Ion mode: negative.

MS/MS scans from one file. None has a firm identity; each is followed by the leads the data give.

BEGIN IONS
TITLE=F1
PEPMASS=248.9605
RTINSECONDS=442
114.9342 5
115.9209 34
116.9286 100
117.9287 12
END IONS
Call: Likely inorganic or metal-containing ion. (p = 0.80)

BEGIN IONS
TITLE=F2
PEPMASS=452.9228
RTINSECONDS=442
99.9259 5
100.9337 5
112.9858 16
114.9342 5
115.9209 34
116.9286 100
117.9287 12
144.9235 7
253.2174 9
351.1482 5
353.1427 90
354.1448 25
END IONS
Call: Likely inorganic or metal-containing ion. (p = 0.80)

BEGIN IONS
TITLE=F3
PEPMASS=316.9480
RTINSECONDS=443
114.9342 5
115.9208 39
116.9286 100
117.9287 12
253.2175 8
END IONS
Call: Likely inorganic or metal-containing ion. (p = 0.80)

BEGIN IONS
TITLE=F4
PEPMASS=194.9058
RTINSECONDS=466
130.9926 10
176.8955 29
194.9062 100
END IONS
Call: Likely inorganic or metal-containing ion. This scan alone may not settle the call. (p = 0.78)

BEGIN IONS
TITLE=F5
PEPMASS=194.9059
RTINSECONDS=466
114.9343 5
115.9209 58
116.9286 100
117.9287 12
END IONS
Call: Likely inorganic or metal-containing ion. (p = 0.80)

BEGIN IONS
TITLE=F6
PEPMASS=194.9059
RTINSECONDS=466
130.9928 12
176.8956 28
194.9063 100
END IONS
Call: Likely inorganic or metal-containing ion. This scan alone may not settle the call. (p = 0.78)

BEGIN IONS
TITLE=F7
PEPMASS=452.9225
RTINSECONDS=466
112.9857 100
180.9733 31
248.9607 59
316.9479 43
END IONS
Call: Likely inorganic or metal-containing ion. (p = 0.80)

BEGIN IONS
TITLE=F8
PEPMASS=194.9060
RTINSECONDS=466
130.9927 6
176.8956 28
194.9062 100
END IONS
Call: Likely inorganic or metal-containing ion. This scan alone may not settle the call. (p = 0.78)

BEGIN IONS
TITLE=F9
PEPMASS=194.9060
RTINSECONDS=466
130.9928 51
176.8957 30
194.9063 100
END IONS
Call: Likely inorganic or metal-containing ion. This scan alone may not settle the call. (p = 0.78)

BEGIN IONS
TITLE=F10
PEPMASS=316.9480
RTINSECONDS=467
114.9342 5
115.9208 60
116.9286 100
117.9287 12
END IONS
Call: Likely inorganic or metal-containing ion. (p = 0.80)

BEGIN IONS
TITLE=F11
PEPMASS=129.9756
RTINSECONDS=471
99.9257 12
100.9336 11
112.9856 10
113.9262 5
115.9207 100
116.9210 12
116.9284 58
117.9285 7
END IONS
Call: Likely inorganic or metal-containing ion. (p = 0.80)

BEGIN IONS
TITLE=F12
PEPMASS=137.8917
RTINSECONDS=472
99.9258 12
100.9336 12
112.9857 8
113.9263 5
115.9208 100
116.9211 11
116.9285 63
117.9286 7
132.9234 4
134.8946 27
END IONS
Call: Likely inorganic or metal-containing ion. (p = 0.80)

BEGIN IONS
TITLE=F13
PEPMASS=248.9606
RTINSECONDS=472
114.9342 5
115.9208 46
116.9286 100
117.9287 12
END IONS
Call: Likely inorganic or metal-containing ion. (p = 0.80)

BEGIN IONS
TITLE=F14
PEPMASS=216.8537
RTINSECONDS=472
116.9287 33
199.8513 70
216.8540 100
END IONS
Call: Likely inorganic or metal-containing ion. (p = 0.80)

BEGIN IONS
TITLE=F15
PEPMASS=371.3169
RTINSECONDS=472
59.0135 44 C2H3O2-
85.0294 8 C4H5O2-
371.3172 100 C22H43O4- (precursor)
END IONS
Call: C22H43O4-; most likely C22H44O4 as [M-H]-. No structure assigned. (p = 0.89)

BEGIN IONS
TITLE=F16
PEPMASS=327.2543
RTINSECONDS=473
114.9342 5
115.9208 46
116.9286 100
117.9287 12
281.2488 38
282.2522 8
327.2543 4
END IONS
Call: The ion is C19H35O4-. This scan alone may not settle the call. Much of the strong signal is not assigned to this ion.

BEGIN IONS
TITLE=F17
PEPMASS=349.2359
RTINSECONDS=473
281.2491 84 C18H33O2- (loss of CHNaO2)
305.2851 5
349.2362 100 C19H34NaO4- (precursor)
END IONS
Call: C19H34NaO4-; most likely C19H36O4 as [M+Na-2H]-. No structure assigned. This ion alone may not settle the call. (p = 0.85)

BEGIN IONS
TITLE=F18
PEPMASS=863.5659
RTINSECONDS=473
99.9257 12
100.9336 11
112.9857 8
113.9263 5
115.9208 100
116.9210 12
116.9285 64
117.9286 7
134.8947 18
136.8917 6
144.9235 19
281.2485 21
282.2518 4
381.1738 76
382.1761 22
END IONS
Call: The ion is C45H84O13P-. This scan alone may not settle the call. Much of the strong signal is not assigned to this ion.

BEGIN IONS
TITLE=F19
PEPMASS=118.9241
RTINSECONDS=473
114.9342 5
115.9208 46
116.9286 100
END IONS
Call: Likely inorganic or metal-containing ion. (p = 0.80)

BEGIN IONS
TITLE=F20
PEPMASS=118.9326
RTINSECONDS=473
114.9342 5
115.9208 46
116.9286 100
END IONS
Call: Likely inorganic or metal-containing ion. (p = 0.80)

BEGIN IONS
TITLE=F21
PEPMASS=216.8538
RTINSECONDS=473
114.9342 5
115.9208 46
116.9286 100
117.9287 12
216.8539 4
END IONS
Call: Likely inorganic or metal-containing ion. (p = 0.80)

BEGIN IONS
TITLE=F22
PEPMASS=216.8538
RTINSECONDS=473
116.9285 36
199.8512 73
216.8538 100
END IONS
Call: Likely inorganic or metal-containing ion. (p = 0.80)

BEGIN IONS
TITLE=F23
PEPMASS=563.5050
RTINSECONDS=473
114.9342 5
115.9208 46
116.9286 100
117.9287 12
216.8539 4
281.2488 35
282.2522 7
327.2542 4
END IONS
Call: Likely inorganic or metal-containing ion. (p = 0.80)

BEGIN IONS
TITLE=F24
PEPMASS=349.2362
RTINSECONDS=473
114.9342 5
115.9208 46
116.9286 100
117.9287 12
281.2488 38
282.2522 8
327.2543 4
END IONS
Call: The ion is C19H34NaO4-. This ion alone may not settle the call. Much of the strong signal is not assigned to this ion.

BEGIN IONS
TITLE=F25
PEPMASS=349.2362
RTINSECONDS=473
281.2491 93 C18H33O2- (loss of CHNaO2)
305.2853 5
349.2363 100 C19H34NaO4- (precursor)
END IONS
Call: C19H34NaO4-; most likely C19H36O4 as [M+Na-2H]-. No structure assigned. This ion alone may not settle the call. (p = 0.80)
